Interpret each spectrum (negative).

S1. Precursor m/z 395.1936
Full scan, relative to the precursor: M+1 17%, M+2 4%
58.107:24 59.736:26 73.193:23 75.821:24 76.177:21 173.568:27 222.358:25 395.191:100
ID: Composition C18H27N4O6-; not identified further. A better scan would help confirm this. Some main peaks are unassigned, so the spectrum may be mixed. RT = 2.2 min Energy setting: 57.

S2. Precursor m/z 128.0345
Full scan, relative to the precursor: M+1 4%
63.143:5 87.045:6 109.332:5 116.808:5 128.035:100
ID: Composition C5H6NO3-; not identified further. May be an in-source fragment. RT = 2.4 min Energy setting: 57.

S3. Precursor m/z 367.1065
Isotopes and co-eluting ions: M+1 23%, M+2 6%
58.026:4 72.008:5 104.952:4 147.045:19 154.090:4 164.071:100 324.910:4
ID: Tentative composition C17H19O9-. A better scan would help confirm this. Some main peaks are unassigned, so the spectrum may be mixed. RT = 2.3 min Energy setting: 57.

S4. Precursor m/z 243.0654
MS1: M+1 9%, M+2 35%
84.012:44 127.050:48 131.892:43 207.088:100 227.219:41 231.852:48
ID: Composition C9H12ClN4O2-; not identified further. This ion alone may not settle the call. Some main peaks are unassigned, so the spectrum may be mixed. RT = 2.3 min Energy setting: 57.

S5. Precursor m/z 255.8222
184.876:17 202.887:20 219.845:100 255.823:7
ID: Reads as inorganic or metal-containing ion. Confidence 0.80. RT = 2.2 min Energy setting: 57.

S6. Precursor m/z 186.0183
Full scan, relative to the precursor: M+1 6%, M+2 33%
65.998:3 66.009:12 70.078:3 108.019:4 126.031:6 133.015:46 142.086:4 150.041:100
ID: Likely guanine, Nc1nc(O)c2[nH]cnc2n1 (C5H5N5O, [M+Cl]-). Confidence 0.86. RT = 2.2 min Energy setting: 57.
Peak formulas, by exact mass: 150.041: C5H4N5O- (loss of HCl)
Chance of each structure for C5H5N5O [M+Cl]-: guanine, Nc1nc(O)c2[nH]cnc2n1 (86%); none of these (14%)

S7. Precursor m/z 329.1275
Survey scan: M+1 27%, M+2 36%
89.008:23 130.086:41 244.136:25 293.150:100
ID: [M+Cl]- of C15H22N2O4; a weak lead is H-Tyr-Leu-OH, CC(C)CC(NC(=O)C(N)Cc1ccc(O)cc1)C(=O)O or something close to it. This ion alone may not settle the call. Confidence 0.51. RT = 2.3 min Energy setting: 57.
Peak formulas, by exact mass: 293.150: C15H21N2O4- (loss of HCl); 130.086: C6H12NO2- (loss of C9H10ClNO2)

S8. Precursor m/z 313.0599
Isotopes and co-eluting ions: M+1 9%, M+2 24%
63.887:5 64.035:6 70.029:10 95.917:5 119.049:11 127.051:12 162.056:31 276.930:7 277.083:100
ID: Likely formula C13H14N2O5 ([M+Cl]-, ion C13H14ClN2O5-). This ion alone may not settle the call. Confidence 0.84. RT = 2.2 min Energy setting: 57.
Peak formulas, by exact mass: 277.083: C13H13N2O5- (loss of HCl); 162.056: C9H8NO2- (loss of C4H6ClNO3); 127.051: C5H7N2O2- (loss of C8H7ClO3); 119.049: C8H7O- (loss of C5H7ClN2O4); 70.029: C3H4NO-

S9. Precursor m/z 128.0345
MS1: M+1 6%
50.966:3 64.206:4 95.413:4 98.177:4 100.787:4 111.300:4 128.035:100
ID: Composition C5H6NO3-; not identified further. A better scan would help confirm this. RT = 2.2 min Energy setting: 57.

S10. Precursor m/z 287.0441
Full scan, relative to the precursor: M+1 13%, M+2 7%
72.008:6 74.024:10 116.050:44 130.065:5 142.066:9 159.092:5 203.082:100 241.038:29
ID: Losses from the precursor: CH2O2 to 241.038. Formula candidates: C11H12ClN2O5- 0.25. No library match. RT = 2.3 min Energy setting: 57.

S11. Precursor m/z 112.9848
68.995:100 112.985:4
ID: Likely Trifluoroacetic acid, O=C(O)C(F)(F)F (C2HF3O2, [M-H]-). A better scan would help confirm this. Confidence 0.78. RT = 2.2 min Energy setting: 57.
Peak formulas, by exact mass: 112.985: precursor; 68.995: CF3- (loss of CO2)
Chance of each structure for C2HF3O2 [M-H]-: Trifluoroacetic acid, O=C(O)C(F)(F)F (78%); none of these (22%)

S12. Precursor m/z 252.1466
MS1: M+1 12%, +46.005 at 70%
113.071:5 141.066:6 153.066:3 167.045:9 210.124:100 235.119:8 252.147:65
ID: [M-H]- of C11H19N5O2; a weak lead is Verpacamide A, NC(N)=NCCCC1NC(=O)C2CCCN2C1=O or something close to it. Class: Carboxylic acids and derivatives. Confidence 0.62. RT = 2.3 min Energy setting: 57.
Peak formulas, by exact mass: 252.147: precursor; 235.119: C11H15N4O2- (loss of NH3); 210.124: C10H16N3O2- (loss of CH2N2); 141.066: C6H9N2O2- (loss of C5H9N3); 113.071: C5H9N2O- (loss of C6H9N3O)
Chance of each structure for C11H19N5O2 [M-H]-: Verpacamide A, NC(N)=NCCCC1NC(=O)C2CCCN2C1=O (62%); none of these (38%)

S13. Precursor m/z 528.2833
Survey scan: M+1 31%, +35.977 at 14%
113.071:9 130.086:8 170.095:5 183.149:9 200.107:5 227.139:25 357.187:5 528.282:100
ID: [M-H]- of C27H39N5O6; a weak lead is CCC(C)C(NC(=O)C1CCCN1C(=O)C(Cc1ccccc1)NC(=O)C1CCCN1C(=O)CN)C(=O)O or something close to it. Class: Polypeptides. A better scan would help confirm this. Confidence 0.52. RT = 2.2 min Energy setting: 57.
Peak formulas, by exact mass: 528.282: precursor; 227.139: C11H19N2O3-; 200.107: C13H14NO-; 183.149: C10H19N2O-; 170.095: C12H12N-; 130.086: C6H12NO2-; 113.071: C5H9N2O-
Chance of each structure for C27H39N5O6 [M-H]-: CC(C)CC(NC(=O)C1CCCN1C(=O)C(Cc1ccccc1)NC(=O)C1CCCN1C(=O)CN)C(=O)O (15%); CCC(C)C(NC(=O)C1CCCN1C(=O)C(Cc1ccccc1)NC(=O)C1CCCN1C(=O)CN)C(=O)O (8%); none of these (77%)

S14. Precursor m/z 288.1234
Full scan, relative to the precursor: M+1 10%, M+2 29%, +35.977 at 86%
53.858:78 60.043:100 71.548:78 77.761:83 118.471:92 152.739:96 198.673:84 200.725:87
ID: Composition C11H19ClN5O2-; not identified further. This ion alone may not settle the call. Some main peaks are unassigned, so the spectrum may be mixed. RT = 2.2 min Energy setting: 57.

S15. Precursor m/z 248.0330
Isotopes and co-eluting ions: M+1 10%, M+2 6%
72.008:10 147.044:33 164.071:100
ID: Formula candidates: C9H11ClNO5- 0.19. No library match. RT = 2.3 min Energy setting: 57.

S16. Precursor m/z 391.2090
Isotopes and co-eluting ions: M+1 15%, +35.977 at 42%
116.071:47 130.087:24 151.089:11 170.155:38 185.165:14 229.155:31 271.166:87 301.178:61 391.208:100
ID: Losses from the precursor: C6H10O5 to 229.155. Formula: undetermined. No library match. RT = 2.2 min Energy setting: 57.

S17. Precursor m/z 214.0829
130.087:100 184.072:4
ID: Tentative composition C8H12N3O4-. Confidence 0.56. The spectrum may be mixed. RT = 2.3 min Energy setting: 57.
Peak formulas, by exact mass: 130.087: C6H12NO2- (loss of C2N2O2)

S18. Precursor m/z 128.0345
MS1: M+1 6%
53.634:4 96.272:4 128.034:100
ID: Tentative composition C5H6NO3-. A better scan would help confirm this. RT = 2.3 min Energy setting: 57.

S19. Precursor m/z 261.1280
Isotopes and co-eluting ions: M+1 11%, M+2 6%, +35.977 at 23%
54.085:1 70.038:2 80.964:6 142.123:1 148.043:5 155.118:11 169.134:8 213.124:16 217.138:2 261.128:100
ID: [M-H]- of C11H22N2O3S; a weak lead is Leu-met, CSCCC(NC(=O)C(N)CC(C)C)C(=O)O or something close to it. Class: Carboxylic acids and derivatives. Confidence 0.54. RT = 2.2 min Energy setting: 57.
Peak formulas, by exact mass: 261.128: precursor; 217.138: C10H21N2OS- (loss of CO2); 213.124: C10H17N2O3- (loss of CH4S); 169.134: C9H17N2O- (loss of C2H4O2S); 155.118: C8H15N2O- (loss of C3H6O2S); 148.043: C5H10NO2S- (loss of C6H11NO); 142.123: C8H16NO- (loss of C3H5NO2S); 80.964: HO3S- (loss of C11H20N2)
Chance of each structure for C11H22N2O3S [M-H]-: H-Ile-Met-OH, CCC(C)C(N)C(=O)NC(CCSC)C(=O)O (18%); Leu-met, CSCCC(NC(=O)C(N)CC(C)C)C(=O)O (18%); none of these (64%)

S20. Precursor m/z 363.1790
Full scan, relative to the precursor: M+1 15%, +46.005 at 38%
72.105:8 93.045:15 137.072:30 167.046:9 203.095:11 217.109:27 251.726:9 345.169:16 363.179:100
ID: Tentative composition C16H23N6O4-. Confidence 0.50. RT = 2.3 min Energy setting: 57.
Peak formulas, by exact mass: 363.179: precursor; 217.109: C11H13N4O- (loss of C5H10N2O3); 167.046: C7H7N2O3- (loss of C9H16N4O); 137.072: C7H9N2O-; 93.045: C5H5N2-
Chance of each structure for C16H24N6O4 [M-H]-: CC(C)C(NC(=O)C(Cc1cnc[nH]1)NC(=O)C1CCC(=O)N1)C(N)=O (24%); none of these (76%)

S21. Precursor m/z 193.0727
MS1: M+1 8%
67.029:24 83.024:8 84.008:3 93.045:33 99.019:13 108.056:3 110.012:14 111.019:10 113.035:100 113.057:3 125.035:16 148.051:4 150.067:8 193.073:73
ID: [M-H]- of C8H10N4O2; a weak lead is Cyclo(-Gly-His), O=C1CNC(=O)C(Cc2cnc[nH]2)N1 or something close to it. Class: Carboxylic acids and derivatives. Confidence 0.65. RT = 2.4 min Energy setting: 57.
Peak formulas, by exact mass: 193.073: precursor; 150.067: C7H8N3O- (loss of HNCO); 148.051: C7H6N3O- (loss of CH3NO); 125.035: C5H5N2O2- (loss of C3H4N2); 113.035: C4H5N2O2- (loss of C4H4N2); 111.019: C4H3N2O2- (loss of C4H6N2); 99.019: C3H3N2O2- (loss of C5H6N2); 93.045: C5H5N2- (loss of C3H4N2O2); 83.024: C3H3N2O- (loss of C5H6N2O); 67.029: C3H3N2- (loss of C5H6N2O2)
Chance of each structure for C8H10N4O2 [M-H]-: Cyclo(-Gly-His), O=C1CNC(=O)C(Cc2cnc[nH]2)N1 (65%); none of these (35%)

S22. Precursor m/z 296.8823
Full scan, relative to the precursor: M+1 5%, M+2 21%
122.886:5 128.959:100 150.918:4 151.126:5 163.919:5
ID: Reads as inorganic or metal-containing ion. Confidence 0.65. RT = 2.3 min Energy setting: 57.

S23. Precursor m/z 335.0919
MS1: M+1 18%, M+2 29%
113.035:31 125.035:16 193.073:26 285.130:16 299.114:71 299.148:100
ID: Tentative composition C15H16ClN4O3-. RT = 2.2 min Energy setting: 57.

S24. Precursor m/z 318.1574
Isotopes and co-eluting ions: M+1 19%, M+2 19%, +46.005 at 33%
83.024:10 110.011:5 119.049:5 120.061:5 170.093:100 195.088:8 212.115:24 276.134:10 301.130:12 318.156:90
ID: [M-H]- of C15H21N5O3; probably N=C(N)NCCCC1NC(=O)C(Cc2ccc(O)cc2)NC1=O or a near isomer. Confidence 0.78. RT = 2.3 min Energy setting: 57.
Peak formulas, by exact mass: 318.156: precursor; 301.130: C15H17N4O3- (loss of NH3); 276.134: C14H18N3O3- (loss of CH2N2); 212.115: C8H14N5O2- (loss of C7H6O); 195.088: C8H11N4O2- (loss of C7H9NO); 170.093: C7H12N3O2- (loss of C8H8N2O); 119.049: C8H7O- (loss of C7H13N5O2); 83.024: C3H3N2O-
Chance of each structure for C15H21N5O3 [M-H]-: N=C(N)NCCCC1NC(=O)C(Cc2ccc(O)cc2)NC1=O (78%); none of these (22%)

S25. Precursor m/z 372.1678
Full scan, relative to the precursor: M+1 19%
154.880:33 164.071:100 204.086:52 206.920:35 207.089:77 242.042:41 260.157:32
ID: Tentative composition C15H28ClN3NaO4-. This ion alone may not settle the call. Confidence 0.76. RT = 2.3 min Energy setting: 57.
Peak formulas, by exact mass: 260.157: C9H23N3NaO4- (loss of C6H5Cl); 204.086: C6H16ClN3NaO- (loss of C9H12O3); 164.071: C9H10NO2-

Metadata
Instrument: Thermo Q Exactive HF hybrid Orbitrap
Preparation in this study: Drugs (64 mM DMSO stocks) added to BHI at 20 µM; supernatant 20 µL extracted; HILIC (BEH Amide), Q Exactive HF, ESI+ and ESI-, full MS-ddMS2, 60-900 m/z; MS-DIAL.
Dose: 20 µM
Treatment: Dexchlorpheniraminemaleate
Run type: medium control
Material: bacterial growth medium
Medium: Brain Heart Infusion
Study: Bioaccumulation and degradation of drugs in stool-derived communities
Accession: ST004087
